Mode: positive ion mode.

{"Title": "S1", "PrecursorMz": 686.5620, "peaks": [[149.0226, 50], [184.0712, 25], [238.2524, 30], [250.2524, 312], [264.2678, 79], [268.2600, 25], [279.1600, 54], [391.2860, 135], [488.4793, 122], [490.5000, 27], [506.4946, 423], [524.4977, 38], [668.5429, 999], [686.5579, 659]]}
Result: Tentatively the lipid HexCer 33:1;O2 (C39H75NO8, [M+H]+). (p = 0.57). RT 5.8 min.
Assigned peaks: 149.0226: C8H5O3+; 250.2524: C17H32N+; 264.2678: C18H34N+; 279.1600: C16H23O4+; 488.4793: C33H62NO+; 506.4946: C33H64NO2+; 668.5429: C39H74NO7+ (loss of H2O); 686.5579: C39H76NO8+ (precursor)

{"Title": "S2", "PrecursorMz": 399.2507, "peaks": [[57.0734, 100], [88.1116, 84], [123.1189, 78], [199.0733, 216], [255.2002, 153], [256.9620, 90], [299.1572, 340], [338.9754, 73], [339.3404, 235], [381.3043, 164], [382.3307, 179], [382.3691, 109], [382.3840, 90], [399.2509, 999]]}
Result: Composition C18H40O7P+; not identified further. RT 4.5 min.

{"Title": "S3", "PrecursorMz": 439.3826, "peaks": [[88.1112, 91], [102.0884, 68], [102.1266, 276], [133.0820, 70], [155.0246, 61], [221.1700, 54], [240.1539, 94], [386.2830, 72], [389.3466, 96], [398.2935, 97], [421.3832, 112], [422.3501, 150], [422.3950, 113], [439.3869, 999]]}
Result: Low-mass fragments fit 102.1266 C6H16N+, 88.1112 C5H14N+. Formula: undetermined. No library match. RT 4.5 min.

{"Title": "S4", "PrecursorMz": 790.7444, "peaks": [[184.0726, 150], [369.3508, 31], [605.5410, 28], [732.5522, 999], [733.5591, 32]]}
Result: Tentative composition C54H96NO2+. Some main peaks are unassigned, so the spectrum may be mixed. RT 6.0 min.

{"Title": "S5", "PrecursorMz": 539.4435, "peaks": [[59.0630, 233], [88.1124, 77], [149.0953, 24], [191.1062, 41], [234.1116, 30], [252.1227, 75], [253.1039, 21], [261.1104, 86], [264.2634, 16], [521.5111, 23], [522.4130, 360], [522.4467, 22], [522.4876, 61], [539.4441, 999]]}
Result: Losses from the precursor: NH3 to 522.4130. Low-mass fragments fit 88.1124 C5H14N+. Formula: undetermined. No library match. RT 5.5 min.

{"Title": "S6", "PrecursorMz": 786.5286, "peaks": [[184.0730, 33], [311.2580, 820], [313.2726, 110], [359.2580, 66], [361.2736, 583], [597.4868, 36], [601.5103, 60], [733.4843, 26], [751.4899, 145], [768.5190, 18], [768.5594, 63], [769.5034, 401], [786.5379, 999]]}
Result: Losses from the precursor: NH3 to 769.5034, H2O + NH3 to 751.4899. Formula: undetermined. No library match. RT 4.7 min.

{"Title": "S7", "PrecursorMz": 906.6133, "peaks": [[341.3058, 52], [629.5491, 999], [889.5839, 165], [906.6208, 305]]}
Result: Ion C47H89NO13P+, likely [M+NH4]+ of C47H85O13P; structure open. (p = 0.82). RT 6.4 min.
Assigned peaks: 341.3058: C21H41O3+; 629.5491: C41H73O4+; 889.5839: C47H86O13P+ (loss of NH3)

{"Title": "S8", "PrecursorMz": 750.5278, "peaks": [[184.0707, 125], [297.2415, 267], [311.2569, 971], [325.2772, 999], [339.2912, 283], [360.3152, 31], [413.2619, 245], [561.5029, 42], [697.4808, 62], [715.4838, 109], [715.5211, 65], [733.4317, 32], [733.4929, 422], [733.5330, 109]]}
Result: Tentative composition C39H77NO10P+. (p = 0.79). RT 4.8 min.
Assigned peaks: 297.2415: C18H33O3+; 311.2569: C19H35O3+; 325.2772: C23H35N+•; 697.4808: C39H70O8P+ (loss of 2 H2O + NH3)

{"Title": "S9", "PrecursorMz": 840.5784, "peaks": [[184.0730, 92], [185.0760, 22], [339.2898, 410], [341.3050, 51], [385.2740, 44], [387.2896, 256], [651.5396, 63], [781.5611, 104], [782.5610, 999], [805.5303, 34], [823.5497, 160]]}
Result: Tentative composition C46H83NO10P+. RT 5.6 min.

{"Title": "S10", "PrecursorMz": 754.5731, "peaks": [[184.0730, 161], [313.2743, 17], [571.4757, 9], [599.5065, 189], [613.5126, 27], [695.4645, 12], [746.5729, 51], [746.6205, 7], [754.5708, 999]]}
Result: Tentative composition C43H81NO7P+. Class: Glycerophospholipids. (p = 0.82). RT 6.3 min.
Assigned peaks: 184.0730: C5H15NO4P+; 313.2743: C19H37O3+; 754.5708: C43H81NO7P+ (precursor)

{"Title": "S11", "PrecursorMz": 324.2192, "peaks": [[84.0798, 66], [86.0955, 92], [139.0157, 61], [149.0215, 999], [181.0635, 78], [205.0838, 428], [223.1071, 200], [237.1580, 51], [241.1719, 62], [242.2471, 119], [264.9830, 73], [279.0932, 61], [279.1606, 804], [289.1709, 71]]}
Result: Losses from the precursor: C2H7N to 279.1606. Low-mass fragments fit 86.0955 C5H12N+, 84.0798 C5H10N+. Formula: undetermined. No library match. RT 4.8 min.

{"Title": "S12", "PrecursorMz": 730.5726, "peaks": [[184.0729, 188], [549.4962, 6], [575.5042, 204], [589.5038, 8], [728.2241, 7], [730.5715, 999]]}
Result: Tentative composition C41H81NO7P+. (p = 0.74). RT 6.2 min.
Assigned peaks: 184.0729: C5H15NO4P+; 575.5042: C37H67O4+; 730.5715: C41H81NO7P+ (precursor)

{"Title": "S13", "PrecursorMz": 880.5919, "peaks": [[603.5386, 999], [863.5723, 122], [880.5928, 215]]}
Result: Tentative composition C45H87NO13P+. (p = 0.82). RT 5.9 min.

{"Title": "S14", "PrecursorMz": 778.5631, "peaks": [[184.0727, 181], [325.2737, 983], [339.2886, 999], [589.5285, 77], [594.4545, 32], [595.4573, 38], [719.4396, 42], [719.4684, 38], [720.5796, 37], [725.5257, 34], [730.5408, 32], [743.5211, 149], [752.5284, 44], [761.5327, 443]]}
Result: Tentative composition C41H81NO10P+. RT 5.5 min.
Assigned peaks: 184.0727: C5H15NO4P+; 325.2737: C20H37O3+; 339.2886: C21H39O3+; 589.5285: C35H74O4P+; 743.5211: C41H76O9P+ (loss of H2O + NH3); 761.5327: C41H78O10P+ (loss of NH3)

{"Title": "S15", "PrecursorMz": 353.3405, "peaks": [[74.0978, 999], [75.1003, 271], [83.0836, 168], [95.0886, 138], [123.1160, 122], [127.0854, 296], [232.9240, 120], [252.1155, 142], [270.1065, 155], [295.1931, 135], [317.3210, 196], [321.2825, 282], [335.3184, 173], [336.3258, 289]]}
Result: Low-mass fragments fit 123.1160 C9H15+. Formula: undetermined. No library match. RT 4.7 min.

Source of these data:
Organism: Mus musculus
Study design: Macrophages from wild type and RAGE knockout mice were left untreated or exposed to BSA control, palmitate plus oleate, or conditioned media from adipocytes treated with BSA or palmitate plus oleate. The study examines how fatty acids and genotype affect macrophage lipid levels, with 4 replicates per group.
Material: macrophages
Genotype: wild type
Treatment: adipocyte conditioned medium, palmitate + oleate
Method: QTOF positive mode
Study: Metabolomics Workbench ST000684 - GNPS - Effect of fatty acids on macrophage (wild type versus knockout) lipid levels
